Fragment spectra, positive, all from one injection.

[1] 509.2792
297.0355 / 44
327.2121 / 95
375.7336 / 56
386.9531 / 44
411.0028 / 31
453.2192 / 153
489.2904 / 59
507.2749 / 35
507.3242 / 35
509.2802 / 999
Best ion formula, uncertain: C29H43NaO4P+. This ion alone may not settle the call. It comes off at 6.9 min.

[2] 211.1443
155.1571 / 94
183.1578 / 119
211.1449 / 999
Best ion formula, uncertain: C11H19N2O2+. This scan alone may not settle the call. It comes off at 6.9 min.

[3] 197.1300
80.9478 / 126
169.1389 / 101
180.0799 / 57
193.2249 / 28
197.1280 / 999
Best ion formula, uncertain: C10H17N2O2+. This scan alone may not settle the call. It comes off at 6.9 min.

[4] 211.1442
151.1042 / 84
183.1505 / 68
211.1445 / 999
Best ion formula, uncertain: C11H19N2O2+. This scan alone may not settle the call. It comes off at 6.9 min.

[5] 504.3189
166.0711 / 149
244.1658 / 149
263.0536 / 212
319.1049 / 385
375.1754 / 806 C21H28O4P+ loss of C8H19N
376.1697 / 225 C20H27NO4P+ loss of C9H20
431.2170 / 238
487.2178 / 197
487.2987 / 999 C29H44O4P+ loss of NH3
488.2711 / 154
Best ion formula, uncertain: C29H47NO4P+. This ion alone may not settle the call. Estimated probability 0.69. It comes off at 6.9 min.

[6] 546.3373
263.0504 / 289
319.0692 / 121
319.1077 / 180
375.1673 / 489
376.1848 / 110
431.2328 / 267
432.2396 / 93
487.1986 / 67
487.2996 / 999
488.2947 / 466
Candidate ion formulas, none certain: C31H48NO7+, score 0.10. It comes off at 6.9 min.

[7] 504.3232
175.1276 / 260
233.1409 / 235
263.0468 / 367
281.0438 / 248
319.1158 / 206
375.1724 / 999 C21H28O4P+ loss of C8H19N
376.1791 / 215
487.2828 / 797
487.3023 / 665 C29H44O4P+ loss of NH3
488.3088 / 301
Best ion formula, uncertain: C29H47NO4P+. This ion alone may not settle the call. Estimated probability 0.89. It comes off at 6.9 min.

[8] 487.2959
206.2020 / 88
263.0492 / 477
319.1120 / 574 C17H20O4P+ loss of C12H24
320.1167 / 87
375.1732 / 999 C21H28O4P+ loss of C8H16
376.1743 / 324
431.1780 / 116
431.2393 / 491
432.2449 / 260
487.2977 / 749 C29H44O4P+ precursor
[M+H]+ of C29H43O4P; best candidate, uncertain: CC(C)(C)c1cc2c(c(C(C)(C)C)c1)OP(=O)(O)Oc1c(cc(C(C)(C)C)cc1C(C)(C)C)C2. Likely class: Organic phosphoric acids and derivatives. Estimated probability 0.54. It comes off at 7.0 min.
Ranked candidates for C29H43O4P [M+H]+: CC(C)(C)c1cc2c(c(C(C)(C)C)c1)OP(=O)(O)Oc1c(cc(C(C)(C)C)cc1C(C)(C)C)C2, p=54%; COP1(=O)Oc2c(cc(C(C)(C)C)cc2C(C)(C)C)-c2cc(C(C)(C)C)cc(C(C)(C)C)c2O1, p=3%; CC(C)(C)c1cc(C(C)(C)C)c2cc1Cc1cc(c(C(C)(C)C)cc1C(C)(C)C)OP(=O)(O)O2, p=3%; none of these, p=40%

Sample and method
Organism: Staphylococcus epidermidis
MS platform: maXis
Preparation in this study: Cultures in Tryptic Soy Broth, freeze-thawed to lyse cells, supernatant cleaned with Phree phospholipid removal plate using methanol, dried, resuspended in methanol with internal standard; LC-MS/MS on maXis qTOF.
Sample metadata: material: bacterial culture supernatant extract; extract: methanol; medium: Tryptic Soy Broth; setting: healthy human skin isolate
Dataset: Staphylococcus healthy skin isolates
